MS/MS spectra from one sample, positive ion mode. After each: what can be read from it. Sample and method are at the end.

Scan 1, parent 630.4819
m/z=89.060; height=100; assignment=C4H9O2+,
m/z=133.086; height=59; assignment=C6H13O3+,
m/z=69.070; height=30; assignment=C5H9+,
m/z=97.101; height=22; assignment=C7H13+,
m/z=111.117; height=18; assignment=C8H15+,
m/z=83.086; height=18; assignment=C6H11+,
m/z=177.112; height=17; assignment=C8H17O4+,
m/z=95.086; height=12; assignment=C7H11+,
m/z=109.101; height=11; assignment=C8H13+,
m/z=81.070; height=10; assignment=C6H9+,
m/z=59.050; height=10; assignment=C3H7O+,
m/z=57.070; height=9; assignment=C4H9+,
m/z=131.070; height=8; assignment=C6H11O3+,
m/z=55.055; height=8; assignment=C4H7+,
m/z=123.117; height=8; assignment=C9H15+,
m/z=87.044; height=8; assignment=C4H7O2+,
m/z=227.128; height=8; assignment=C12H19O4+,
m/z=125.133; height=8; assignment=C9H17+,
m/z=125.096; height=8; assignment=C8H13O+,
m/z=595.441; height=6; assignment=C31H63O10+ (loss of H2O + NH3),
m/z=85.101; height=6; assignment=C6H13+,
m/z=99.044; height=5; assignment=C5H7O2+,
m/z=415.255; height=5; assignment=C18H39O10+,
m/z=67.055; height=5; assignment=C5H7+,
m/z=71.086; height=5; assignment=C5H11+,
m/z=447.347; height=5,
m/z=189.113; height=4; assignment=C9H17O4+,
m/z=134.090; height=4
-> Tentatively CCCCCCCCCCCOCCOCCOCCOCCOCCOCCOCCOCCOCCOCCO or a related isomer (C31H64O11, [M+NH4]+). Confidence 0.52. Elutes at 3.5 min.
Chance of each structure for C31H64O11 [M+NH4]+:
- CCCCCCCCCCCC(O)COCCOCCOCCOCCOCCOCCOCCOCCOCCO (in silico): 0.07
- CCCCCCCCCCCOCCOCCOCCOCCOCCOCCOCCOCCOCCOCCO: 0.03
- other: 0.90

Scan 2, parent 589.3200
m/z=227.128; height=100; assignment=C12H19O4+,
m/z=125.096; height=62; assignment=C8H13O+,
m/z=189.112; height=52; assignment=C9H17O4+,
m/z=97.101; height=42; assignment=C7H13+,
m/z=213.112; height=36; assignment=C11H17O4+,
m/z=83.086; height=35; assignment=C6H11+,
m/z=401.217; height=30; assignment=C20H33O8+ (loss of C9H16O4),
m/z=383.207; height=23; assignment=C20H31O7+,
m/z=245.138; height=22; assignment=C12H21O5+,
m/z=175.097; height=22; assignment=C8H15O4+,
m/z=153.091; height=19; assignment=C9H13O2+,
m/z=111.080; height=17; assignment=C7H11O+,
m/z=397.223; height=15; assignment=C21H33O7+ (loss of C8H16O5),
m/z=415.233; height=15; assignment=C21H35O8+ (loss of C8H14O4),
m/z=107.086; height=15; assignment=C8H11+,
m/z=55.055; height=14; assignment=C4H7+,
m/z=171.102; height=14; assignment=C9H15O3+,
m/z=157.086; height=12; assignment=C8H13O3+,
m/z=123.080; height=12; assignment=C8H11O+,
m/z=139.075; height=12; assignment=C8H11O2+,
m/z=228.131; height=10,
m/z=67.055; height=9; assignment=C5H7+,
m/z=93.070; height=8; assignment=C7H9+,
m/z=81.070; height=7; assignment=C6H9+,
m/z=69.070; height=7; assignment=C5H9+,
m/z=95.086; height=7; assignment=C7H11+,
m/z=143.107; height=7; assignment=C8H15O2+,
m/z=79.055; height=7; assignment=C6H7+
-> Ion formula probably C29H49O12+. Elutes at 3.5 min.

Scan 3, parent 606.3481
m/z=227.128; height=100; assignment=C12H19O4+,
m/z=401.217; height=47; assignment=C20H33O8+,
m/z=125.096; height=47; assignment=C8H13O+,
m/z=189.112; height=43; assignment=C9H17O4+,
m/z=213.112; height=43; assignment=C11H17O4+,
m/z=383.206; height=31; assignment=C20H31O7+,
m/z=97.101; height=31; assignment=C7H13+,
m/z=83.086; height=27; assignment=C6H11+,
m/z=415.233; height=21; assignment=C21H35O8+ (loss of C8H17NO4),
m/z=175.097; height=19; assignment=C8H15O4+,
m/z=397.222; height=16; assignment=C21H33O7+,
m/z=153.091; height=15; assignment=C9H13O2+,
m/z=171.102; height=14; assignment=C9H15O3+,
m/z=111.081; height=14; assignment=C7H11O+,
m/z=157.086; height=13; assignment=C8H13O3+,
m/z=228.131; height=13,
m/z=245.138; height=13; assignment=C12H21O5+,
m/z=553.300; height=10; assignment=C29H45O10+ (loss of 2 H2O + NH3),
m/z=402.220; height=9,
m/z=107.086; height=9; assignment=C8H11+,
m/z=55.055; height=9; assignment=C4H7+,
m/z=571.310; height=9; assignment=C29H47O11+ (loss of H2O + NH3),
m/z=139.075; height=8; assignment=C8H11O2+,
m/z=384.210; height=7,
m/z=67.055; height=6; assignment=C5H7+,
m/z=365.196; height=5,
m/z=416.238; height=5,
m/z=214.116; height=5
-> Ion formula probably C29H52NO12+. Elutes at 3.5 min.

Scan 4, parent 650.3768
m/z=227.128; height=100; assignment=C12H19O4+,
m/z=125.096; height=58; assignment=C8H13O+,
m/z=189.112; height=49; assignment=C9H17O4+,
m/z=97.101; height=38; assignment=C7H13+,
m/z=445.243; height=28; assignment=C22H37O9+,
m/z=109.101; height=22; assignment=C8H13+,
m/z=415.233; height=21; assignment=C21H35O8+,
m/z=245.138; height=20; assignment=C12H21O5+,
m/z=427.232; height=18; assignment=C22H35O8+,
m/z=173.118; height=17; assignment=C9H17O3+,
m/z=399.238; height=17; assignment=C21H35O7+,
m/z=107.085; height=15; assignment=C8H11+,
m/z=171.102; height=15; assignment=C9H15O3+,
m/z=83.086; height=14; assignment=C6H11+,
m/z=397.221; height=14; assignment=C21H33O7+,
m/z=228.132; height=12,
m/z=67.055; height=12; assignment=C5H7+,
m/z=155.107; height=12; assignment=C9H15O2+,
m/z=135.081; height=8; assignment=C9H11O+,
m/z=446.249; height=8,
m/z=153.091; height=7; assignment=C9H13O2+,
m/z=81.070; height=7; assignment=C6H9+,
m/z=569.333; height=7; assignment=C30H49O10+ (loss of CH7NO3),
m/z=55.055; height=7; assignment=C4H7+,
m/z=123.042; height=6,
m/z=337.235; height=6,
m/z=93.070; height=5; assignment=C7H9+,
m/z=95.085; height=5; assignment=C7H11+
-> Ion formula probably C31H56NO13+. Elutes at 3.5 min.

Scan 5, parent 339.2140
m/z=339.215; height=100; assignment=precursor,
m/z=211.094; height=21,
m/z=81.070; height=8; assignment=C6H9+,
m/z=95.086; height=7; assignment=C7H11+,
m/z=99.080; height=6; assignment=C6H11O+,
m/z=93.070; height=5; assignment=C7H9+,
m/z=183.101; height=5; assignment=C10H15O3+ (loss of C9H16O2),
m/z=71.086; height=5; assignment=C5H11+,
m/z=109.101; height=5; assignment=C8H13+,
m/z=107.086; height=5; assignment=C8H11+,
m/z=121.101; height=5; assignment=C9H13+,
m/z=191.106; height=5; assignment=C12H15O2+ (loss of C7H16O3),
m/z=67.055; height=4; assignment=C5H7+,
m/z=85.065; height=4; assignment=C5H9O+,
m/z=109.065; height=4; assignment=C7H9O+,
m/z=303.195; height=4; assignment=C19H27O3+ (loss of 2 H2O),
m/z=83.086; height=4; assignment=C6H11+,
m/z=133.101; height=4; assignment=C10H13+,
m/z=151.112; height=3; assignment=C10H15O+ (loss of C9H16O4),
m/z=303.231; height=3,
m/z=123.081; height=3; assignment=C8H11O+,
m/z=100.112; height=3,
m/z=163.076; height=3; assignment=C10H11O2+ (loss of C9H20O3),
m/z=137.096; height=3; assignment=C9H13O+,
m/z=69.070; height=3; assignment=C5H9+,
m/z=135.080; height=3; assignment=C9H11O+,
m/z=105.070; height=3; assignment=C8H9+,
m/z=125.096; height=3; assignment=C8H13O+
-> Ion C19H31O5+, likely [M+H]+ of C19H30O5; structure open. This scan alone may not settle the call. Confidence 0.79. Elutes at 3.5 min.
Chance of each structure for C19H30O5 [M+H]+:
- idebenone, COC1=C(OC)C(=O)C(CCCCCCCCCCO)=C(C)C1=O: 0.22
- other: 0.78

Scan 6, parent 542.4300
m/z=89.060; height=100; assignment=C4H9O2+,
m/z=133.086; height=73; assignment=C6H13O3+,
m/z=69.070; height=38; assignment=C5H9+,
m/z=97.101; height=28; assignment=C7H13+,
m/z=111.117; height=26; assignment=C8H15+,
m/z=83.086; height=23; assignment=C6H11+,
m/z=327.201; height=21; assignment=C14H31O8+,
m/z=177.112; height=20; assignment=C8H17O4+,
m/z=507.390; height=17; assignment=C27H55O8+ (loss of H2O + NH3),
m/z=109.101; height=15; assignment=C8H13+,
m/z=95.086; height=14; assignment=C7H11+,
m/z=59.050; height=13; assignment=C3H7O+,
m/z=55.055; height=12; assignment=C4H7+,
m/z=57.070; height=11; assignment=C4H9+,
m/z=81.070; height=11; assignment=C6H9+,
m/z=125.132; height=11; assignment=C9H17+,
m/z=125.096; height=10; assignment=C8H13O+,
m/z=107.086; height=9; assignment=C8H11+,
m/z=71.086; height=9; assignment=C5H11+,
m/z=99.044; height=8; assignment=C5H7O2+,
m/z=127.112; height=8; assignment=C8H15O+,
m/z=85.101; height=8; assignment=C6H13+,
m/z=123.117; height=8; assignment=C9H15+,
m/z=227.127; height=6; assignment=C12H19O4+,
m/z=87.044; height=6; assignment=C4H7O2+,
m/z=71.050; height=6; assignment=C4H7O+,
m/z=447.348; height=6,
m/z=143.107; height=6; assignment=C8H15O2+
-> Ion C27H60NO9+, likely [M+NH4]+ of C27H56O9; structure open. Confidence 0.96. Elutes at 3.5 min.
Chance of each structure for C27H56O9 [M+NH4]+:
- CCCCCCCCCCCC(O)COCCOCCOCCOCCOCCOCCOCCO (in silico): 0.09
- CCCCCCCCCCCCOCOCCOCCOCCOCCOCCOCCOCCO: 0.05
- other: 0.86

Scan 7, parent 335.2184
m/z=335.219; height=100; assignment=precursor,
m/z=189.112; height=64; assignment=C9H17O4+ (loss of C9H15Na),
m/z=125.096; height=25; assignment=C8H13O+,
m/z=97.101; height=19; assignment=C7H13+,
m/z=171.102; height=15; assignment=C9H15O3+ (loss of C9H17NaO),
m/z=299.221; height=13,
m/z=99.081; height=11; assignment=C6H11O+,
m/z=190.116; height=9,
m/z=83.086; height=8; assignment=C6H11+,
m/z=71.086; height=7; assignment=C5H11+,
m/z=109.101; height=7; assignment=C8H13+,
m/z=81.070; height=6; assignment=C6H9+,
m/z=95.086; height=5; assignment=C7H11+,
m/z=107.086; height=5; assignment=C8H11+,
m/z=173.118; height=5; assignment=C9H17O3+ (loss of C9H15NaO),
m/z=243.195; height=4; assignment=C14H27O3+ (loss of C4H5NaO),
m/z=211.170; height=4; assignment=C13H23O2+ (loss of C5H9NaO2),
m/z=67.055; height=4; assignment=C5H7+,
m/z=55.055; height=4; assignment=C4H7+,
m/z=113.060; height=4; assignment=C6H9O2+,
m/z=93.070; height=4; assignment=C7H9+,
m/z=300.224; height=3,
m/z=155.106; height=3; assignment=C9H15O2+ (loss of C9H17NaO2),
m/z=69.070; height=3; assignment=C5H9+,
m/z=153.091; height=3; assignment=C9H13O2+ (loss of C9H19NaO2),
m/z=135.080; height=3; assignment=C9H11O+,
m/z=85.065; height=3; assignment=C5H9O+,
m/z=111.081; height=3; assignment=C7H11O+
-> Ion formula probably C18H32NaO4+. This scan alone may not settle the call. Confidence 0.89. Elutes at 3.5 min.

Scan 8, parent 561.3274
m/z=125.096; height=100; assignment=C8H13O+,
m/z=227.128; height=93; assignment=C12H19O4+,
m/z=189.112; height=85; assignment=C9H17O4+,
m/z=97.101; height=67; assignment=C7H13+,
m/z=83.086; height=64; assignment=C6H11+,
m/z=213.112; height=51; assignment=C11H17O4+,
m/z=175.097; height=47; assignment=C8H15O4+,
m/z=111.080; height=36; assignment=C7H11O+,
m/z=245.138; height=35; assignment=C12H21O5+,
m/z=373.223; height=32; assignment=C19H33O7+ (loss of C9H16O4),
m/z=355.212; height=32; assignment=C19H31O6+,
m/z=107.086; height=30; assignment=C8H11+,
m/z=55.055; height=29; assignment=C4H7+,
m/z=59.050; height=24; assignment=C3H7O+,
m/z=401.217; height=22; assignment=C20H33O8+ (loss of C8H16O3),
m/z=387.239; height=21; assignment=C20H35O7+ (loss of C8H14O4),
m/z=157.086; height=21; assignment=C8H13O3+,
m/z=171.102; height=18; assignment=C9H15O3+,
m/z=153.091; height=18; assignment=C9H13O2+,
m/z=525.305; height=18; assignment=C28H45O9+ (loss of 2 H2O),
m/z=143.107; height=17; assignment=C8H15O2+,
m/z=67.055; height=16; assignment=C5H7+,
m/z=81.070; height=15; assignment=C6H9+,
m/z=83.049; height=15; assignment=C5H7O+,
m/z=139.076; height=15; assignment=C8H11O2+,
m/z=129.091; height=15; assignment=C7H13O2+,
m/z=369.228; height=15; assignment=C20H33O6+ (loss of C8H16O5),
m/z=95.086; height=15; assignment=C7H11+
-> Ion formula probably C28H49O11+. Elutes at 3.5 min.

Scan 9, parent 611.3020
m/z=611.302; height=100; assignment=precursor,
m/z=211.094; height=45; assignment=C9H16NaO4+,
m/z=423.197; height=32; assignment=C20H32NaO8+ (loss of C9H16O4),
m/z=125.096; height=27; assignment=C8H13O+,
m/z=227.128; height=27; assignment=C12H19O4+,
m/z=197.078; height=19; assignment=C8H14NaO4+,
m/z=83.086; height=19; assignment=C6H11+,
m/z=437.214; height=16; assignment=C21H34NaO8+ (loss of C8H14O4),
m/z=97.101; height=16; assignment=C7H13+,
m/z=89.060; height=15; assignment=C4H9O2+,
m/z=189.112; height=12; assignment=C9H17O4+,
m/z=213.112; height=12; assignment=C11H17O4+,
m/z=107.086; height=11; assignment=C8H11+,
m/z=133.086; height=10; assignment=C6H13O3+,
m/z=99.044; height=9; assignment=C5H7O2+,
m/z=69.070; height=8; assignment=C5H9+,
m/z=93.070; height=8; assignment=C7H9+,
m/z=111.081; height=8; assignment=C7H11O+,
m/z=81.070; height=8; assignment=C6H9+,
m/z=59.050; height=7; assignment=C3H7O+,
m/z=95.085; height=7; assignment=C7H11+,
m/z=438.216; height=6,
m/z=424.199; height=6,
m/z=153.091; height=6; assignment=C9H13O2+,
m/z=135.080; height=6; assignment=C9H11O+,
m/z=109.101; height=6; assignment=C8H13+,
m/z=157.085; height=6; assignment=C8H13O3+,
m/z=55.055; height=6; assignment=C4H7+
-> Ion formula probably C29H48NaO12+. Elutes at 3.5 min.

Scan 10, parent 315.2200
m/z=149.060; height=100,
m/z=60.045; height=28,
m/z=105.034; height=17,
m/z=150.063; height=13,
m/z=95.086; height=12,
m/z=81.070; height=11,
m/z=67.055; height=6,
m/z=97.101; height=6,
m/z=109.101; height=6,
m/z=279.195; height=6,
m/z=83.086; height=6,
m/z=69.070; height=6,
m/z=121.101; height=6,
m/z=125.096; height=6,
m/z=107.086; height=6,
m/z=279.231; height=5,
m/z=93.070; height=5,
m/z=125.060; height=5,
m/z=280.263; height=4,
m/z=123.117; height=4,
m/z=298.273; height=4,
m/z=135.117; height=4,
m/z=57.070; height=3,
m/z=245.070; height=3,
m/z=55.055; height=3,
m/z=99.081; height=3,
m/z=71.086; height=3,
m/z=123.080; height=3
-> Fragments with one fitting formula: 121.101 C9H13+, 109.101 C8H13+, 107.086 C8H11+, 97.101 C7H13+, 95.086 C7H11+, 93.070 C7H9+, 83.086 C6H11+, 81.070 C6H9+, 69.070 C5H9+, 67.055 C5H7+, 60.045 C2H6NO+. No confident formula. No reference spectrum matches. Elutes at 3.5 min.

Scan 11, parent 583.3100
m/z=583.307; height=100; assignment=precursor,
m/z=123.042; height=28; assignment=C5H8NaO2+,
m/z=395.205; height=21,
m/z=125.096; height=20; assignment=C8H13O+,
m/z=211.094; height=16; assignment=C9H16NaO4+,
m/z=97.101; height=15; assignment=C7H13+,
m/z=99.044; height=14; assignment=C5H7O2+,
m/z=83.086; height=13; assignment=C6H11+,
m/z=409.218; height=13; assignment=C20H34NaO7+ (loss of C8H14O4),
m/z=227.127; height=12; assignment=C12H19O4+,
m/z=109.101; height=12; assignment=C8H13+,
m/z=95.086; height=11; assignment=C7H11+,
m/z=89.060; height=11; assignment=C4H9O2+,
m/z=197.079; height=11; assignment=C8H14NaO4+,
m/z=107.086; height=10; assignment=C8H11+,
m/z=183.101; height=9; assignment=C10H15O3+,
m/z=133.086; height=8; assignment=C6H13O3+,
m/z=81.070; height=8; assignment=C6H9+,
m/z=55.055; height=7; assignment=C4H7+,
m/z=111.081; height=7; assignment=C7H11O+,
m/z=213.112; height=7; assignment=C11H17O4+,
m/z=143.107; height=6; assignment=C8H15O2+,
m/z=121.101; height=6; assignment=C9H13+,
m/z=423.198; height=6; assignment=C20H32NaO8+ (loss of C8H16O3),
m/z=123.117; height=6; assignment=C9H15+,
m/z=93.070; height=6; assignment=C7H9+,
m/z=123.080; height=6; assignment=C8H11O+,
m/z=189.111; height=6; assignment=C9H17O4+
-> Ion formula probably C28H48NaO11+. Confidence 0.57. Elutes at 3.5 min.

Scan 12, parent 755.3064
m/z=253.159; height=100; assignment=C18H21O+,
m/z=195.117; height=74; assignment=C15H15+,
m/z=95.049; height=69; assignment=C6H7O+,
m/z=91.054; height=60; assignment=C7H7+,
m/z=93.070; height=52; assignment=C7H9+,
m/z=131.085; height=38; assignment=C10H11+,
m/z=81.070; height=34; assignment=C6H9+,
m/z=129.070; height=34; assignment=C10H9+,
m/z=167.086; height=33; assignment=C13H11+,
m/z=117.070; height=32; assignment=C9H9+,
m/z=105.070; height=32; assignment=C8H9+,
m/z=67.055; height=31; assignment=C5H7+,
m/z=169.101; height=30; assignment=C13H13+,
m/z=109.065; height=29; assignment=C7H9O+,
m/z=119.085; height=29; assignment=C9H11+,
m/z=143.086; height=28; assignment=C11H11+,
m/z=79.054; height=26; assignment=C6H7+,
m/z=135.081; height=26; assignment=C9H11O+,
m/z=254.162; height=26,
m/z=755.308; height=26; assignment=precursor,
m/z=141.070; height=24; assignment=C11H9+,
m/z=145.101; height=24; assignment=C11H13+,
m/z=155.086; height=23; assignment=C12H11+,
m/z=83.049; height=22; assignment=C5H7O+,
m/z=121.064; height=20; assignment=C8H9O+,
m/z=125.096; height=20; assignment=C8H13O+,
m/z=107.086; height=12; assignment=C8H11+,
m/z=313.179; height=11
-> Ion formula probably C34H52NaO17+. Another ion of the same compound would help confirm this. Confidence 0.70. Elutes at 3.5 min.

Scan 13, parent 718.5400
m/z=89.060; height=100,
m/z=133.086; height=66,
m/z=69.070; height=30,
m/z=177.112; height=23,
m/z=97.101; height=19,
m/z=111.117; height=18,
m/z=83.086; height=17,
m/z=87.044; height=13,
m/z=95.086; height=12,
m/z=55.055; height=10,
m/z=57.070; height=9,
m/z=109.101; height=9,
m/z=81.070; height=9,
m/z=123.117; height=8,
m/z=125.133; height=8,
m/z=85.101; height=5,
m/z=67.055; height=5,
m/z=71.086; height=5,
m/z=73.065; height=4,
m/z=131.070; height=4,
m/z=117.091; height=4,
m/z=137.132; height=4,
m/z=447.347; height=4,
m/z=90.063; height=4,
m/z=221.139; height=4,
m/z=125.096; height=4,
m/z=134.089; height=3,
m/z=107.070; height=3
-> Tentative formulas, best first: C39H77NO8P+, score 0.50. The first would be C39H76NO8P as [M+H]+. Assuming C39H77NO8P+: assigned ions: 131.070 C6H11O3+, 125.133 C9H17+, 123.117 C9H15+, 117.091 C6H13O2+, 111.117 C8H15+, 109.101 C8H13+, 97.101 C7H13+, 95.086 C7H11+, 87.044 C4H7O2+, 85.101 C6H13+, 83.086 C6H11+, 81.070 C6H9+, 73.065 C4H9O+, 71.086 C5H11+, 69.070 C5H9+, 67.055 C5H7+, 57.070 C4H9+, 55.055 C4H7+. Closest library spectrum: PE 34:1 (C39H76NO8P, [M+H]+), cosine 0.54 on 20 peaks; too weak to name it. Elutes at 3.5 min.

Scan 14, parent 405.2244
m/z=405.225; height=100; assignment=precursor,
m/z=229.143; height=24; assignment=C12H21O4+ (loss of C9H13NaO2),
m/z=109.101; height=19; assignment=C8H13+,
m/z=81.070; height=14; assignment=C6H9+,
m/z=95.086; height=13; assignment=C7H11+,
m/z=67.055; height=13; assignment=C5H7+,
m/z=155.107; height=13; assignment=C9H15O2+,
m/z=173.117; height=9; assignment=C9H17O3+,
m/z=269.174; height=9; assignment=C15H25O4+ (loss of C6H9NaO2),
m/z=83.086; height=9; assignment=C6H11+,
m/z=93.070; height=9; assignment=C7H9+,
m/z=97.101; height=8; assignment=C7H13+,
m/z=107.086; height=8; assignment=C8H11+,
m/z=125.096; height=7; assignment=C8H13O+,
m/z=69.070; height=7; assignment=C5H9+,
m/z=71.086; height=6; assignment=C5H11+,
m/z=149.133; height=6; assignment=C11H17+,
m/z=99.081; height=6; assignment=C6H11O+,
m/z=133.101; height=6; assignment=C10H13+,
m/z=135.117; height=5; assignment=C10H15+,
m/z=230.147; height=5,
m/z=97.065; height=5; assignment=C6H9O+,
m/z=119.086; height=5; assignment=C9H11+,
m/z=227.128; height=5; assignment=C12H19O4+ (loss of C9H15NaO2),
m/z=121.101; height=5; assignment=C9H13+,
m/z=149.060; height=4; assignment=C9H9O2+,
m/z=277.215; height=4,
m/z=99.044; height=4; assignment=C5H7O2+
-> Ion formula probably C21H34NaO6+. Another ion of the same compound would help confirm this. Confidence 0.66. Elutes at 3.5 min.

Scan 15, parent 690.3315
m/z=253.159; height=100; assignment=C18H21O+,
m/z=169.101; height=32; assignment=C13H13+,
m/z=95.049; height=31; assignment=C6H7O+,
m/z=313.180; height=30; assignment=C20H25O3+,
m/z=195.117; height=24; assignment=C15H15+,
m/z=67.055; height=19; assignment=C5H7+,
m/z=254.162; height=17,
m/z=227.129; height=17; assignment=C12H19O4+,
m/z=131.086; height=17; assignment=C10H11+,
m/z=91.054; height=15; assignment=C7H7+,
m/z=141.070; height=14; assignment=C11H9+,
m/z=129.070; height=14; assignment=C10H9+,
m/z=143.086; height=13; assignment=C11H11+,
m/z=211.149; height=12; assignment=C16H19+,
m/z=235.148; height=11; assignment=C18H19+,
m/z=117.070; height=11; assignment=C9H9+,
m/z=167.085; height=11; assignment=C13H11+,
m/z=125.096; height=11; assignment=C8H13O+,
m/z=93.070; height=11; assignment=C7H9+,
m/z=155.086; height=11; assignment=C12H11+,
m/z=105.070; height=10; assignment=C8H9+,
m/z=173.096; height=10; assignment=C12H13O+,
m/z=81.070; height=10; assignment=C6H9+,
m/z=107.086; height=9; assignment=C8H11+,
m/z=79.054; height=9; assignment=C6H7+,
m/z=183.117; height=9; assignment=C14H15+,
m/z=170.108; height=8,
m/z=209.133; height=8; assignment=C16H17+
-> Ion C32H52NO15+, likely [M+NH4]+ of C32H48O15; structure open. Confidence 0.82. Elutes at 3.5 min.

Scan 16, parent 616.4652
m/z=59.050; height=100; assignment=C3H7O+,
m/z=117.091; height=38; assignment=C6H13O2+,
m/z=175.133; height=14; assignment=C9H19O3+,
m/z=57.034; height=6; assignment=C3H5O+,
m/z=115.075; height=5; assignment=C6H11O2+,
m/z=123.081; height=5; assignment=C8H11O+,
m/z=227.128; height=4; assignment=C12H19O4+,
m/z=233.175; height=4; assignment=C12H25O4+,
m/z=60.053; height=3,
m/z=125.096; height=3,
m/z=447.348; height=3,
m/z=81.070; height=2,
m/z=118.095; height=2,
m/z=189.112; height=2,
m/z=97.101; height=2,
m/z=99.081; height=2,
m/z=413.214; height=2,
m/z=95.086; height=2,
m/z=101.096; height=1,
m/z=99.044; height=1,
m/z=79.054; height=1,
m/z=411.200; height=1,
m/z=89.060; height=1,
m/z=141.091; height=1,
m/z=107.086; height=1,
m/z=133.086; height=1,
m/z=83.086; height=1,
m/z=151.076; height=1
-> [M+NH4]+ of C30H62O11, probably PPG (10), CC(O)COC(C)COC(C)COC(C)COC(C)COC(C)COC(C)COC(C)COC(C)COC(C)CO. Confidence 0.80. Elutes at 3.5 min.
Chance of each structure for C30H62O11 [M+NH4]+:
- PPG (10), CC(O)COC(C)COC(C)COC(C)COC(C)COC(C)COC(C)COC(C)COC(C)COC(C)CO: 0.80
- CC(O)COC(C)COC(C)COC(C)COC(C)COCC(C)OCC(C)OCC(C)OCC(C)OCC(C)O: 0.06
- other: 0.14

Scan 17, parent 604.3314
m/z=227.127; height=100; assignment=C12H19O4+,
m/z=125.096; height=54; assignment=C8H13O+,
m/z=189.112; height=45; assignment=C9H17O4+,
m/z=213.112; height=44; assignment=C11H17O4+,
m/z=123.080; height=40; assignment=C8H11O+,
m/z=399.201; height=37; assignment=C20H31O8+,
m/z=97.101; height=34; assignment=C7H13+,
m/z=83.086; height=27; assignment=C6H11+,
m/z=81.070; height=22; assignment=C6H9+,
m/z=95.086; height=20; assignment=C7H11+,
m/z=569.294; height=20; assignment=C29H45O11+ (loss of H2O + NH3),
m/z=175.097; height=19; assignment=C8H15O4+,
m/z=153.091; height=18; assignment=C9H13O2+,
m/z=107.086; height=18; assignment=C8H11+,
m/z=413.216; height=17; assignment=C21H33O8+ (loss of C8H17NO4),
m/z=383.207; height=17; assignment=C20H31O7+,
m/z=111.080; height=16; assignment=C7H11O+,
m/z=139.075; height=16; assignment=C8H11O2+,
m/z=137.060; height=16; assignment=C8H9O2+,
m/z=397.224; height=16; assignment=C21H33O7+,
m/z=141.091; height=14; assignment=C8H13O2+,
m/z=245.137; height=13,
m/z=171.102; height=13; assignment=C9H15O3+,
m/z=187.097; height=12; assignment=C9H15O4+,
m/z=55.055; height=12; assignment=C4H7+,
m/z=151.075; height=12; assignment=C9H11O2+,
m/z=79.055; height=12; assignment=C6H7+,
m/z=228.130; height=11
-> Ion C29H50NO12+, likely [M+NH4]+ of C29H46O12; structure open. This scan alone may not settle the call. Confidence 0.84. Elutes at 3.5 min.

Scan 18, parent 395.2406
m/z=395.242; height=100; assignment=precursor,
m/z=211.169; height=13; assignment=C13H23O2+ (loss of C9H12O4),
m/z=353.200; height=10,
m/z=335.188; height=7,
m/z=371.212; height=6,
m/z=113.060; height=6; assignment=C6H9O2+,
m/z=89.060; height=5,
m/z=125.096; height=5; assignment=C8H13O+,
m/z=99.044; height=4; assignment=C5H7O2+,
m/z=95.086; height=3; assignment=C7H11+,
m/z=107.086; height=3; assignment=C8H11+,
m/z=60.045; height=3,
m/z=354.203; height=3,
m/z=69.070; height=3; assignment=C5H9+,
m/z=81.070; height=3; assignment=C6H9+,
m/z=121.101; height=3; assignment=C9H13+,
m/z=83.086; height=3; assignment=C6H11+,
m/z=133.086; height=2,
m/z=336.192; height=2,
m/z=127.112; height=2; assignment=C8H15O+,
m/z=123.080; height=2; assignment=C8H11O+,
m/z=372.214; height=2,
m/z=97.101; height=2; assignment=C7H13+,
m/z=93.070; height=2; assignment=C7H9+,
m/z=135.081; height=2; assignment=C9H11O+,
m/z=71.086; height=2; assignment=C5H11+,
m/z=109.101; height=2; assignment=C8H13+,
m/z=99.081; height=2; assignment=C6H11O+
-> Ion formula probably C22H35O6+. This scan alone may not settle the call. Confidence 0.69. Elutes at 3.5 min.

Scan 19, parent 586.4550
m/z=89.060; height=100; assignment=C4H9O2+,
m/z=133.086; height=66; assignment=C6H13O3+,
m/z=69.070; height=33; assignment=C5H9+,
m/z=111.117; height=23; assignment=C8H15+,
m/z=83.086; height=21; assignment=C6H11+,
m/z=97.101; height=21; assignment=C7H13+,
m/z=177.112; height=21; assignment=C8H17O4+,
m/z=95.086; height=13; assignment=C7H11+,
m/z=109.101; height=11; assignment=C8H13+,
m/z=371.228; height=11; assignment=C16H35O9+,
m/z=551.414; height=10; assignment=C29H59O9+ (loss of H2O + NH3),
m/z=55.055; height=10; assignment=C4H7+,
m/z=81.070; height=10; assignment=C6H9+,
m/z=125.132; height=10; assignment=C9H17+,
m/z=57.070; height=9; assignment=C4H9+,
m/z=125.096; height=8; assignment=C8H13O+,
m/z=71.086; height=7; assignment=C5H11+,
m/z=123.117; height=7; assignment=C9H15+,
m/z=99.044; height=7; assignment=C5H7O2+,
m/z=87.044; height=6; assignment=C4H7O2+,
m/z=85.101; height=6; assignment=C6H13+,
m/z=227.127; height=6; assignment=C12H19O4+,
m/z=93.070; height=5; assignment=C7H9+,
m/z=134.089; height=5,
m/z=67.055; height=5; assignment=C5H7+,
m/z=107.085; height=4; assignment=C8H11+,
m/z=123.080; height=4; assignment=C8H11O+,
m/z=447.345; height=4
-> Tentatively CCCCCCCCCCCOCCOCCOCCOCCOCCOCCOCCOCCOCCO or a related isomer (C29H60O10, [M+NH4]+). Confidence 0.52. Elutes at 3.5 min.
Chance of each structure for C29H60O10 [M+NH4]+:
- CCCCCCCCCCCC(O)COCCOCCOCCOCCOCCOCCOCCOCCO (in silico): 0.11
- CCCCCCCCCCCOCCOCCOCCOCCOCCOCCOCCOCCOCCO: 0.05
- other: 0.84

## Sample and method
Species: Homo sapiens
MS platform: Q Exactive
Material: arm skin swab
Extract: ethanol-water (9:1)
Time: day 2
Method: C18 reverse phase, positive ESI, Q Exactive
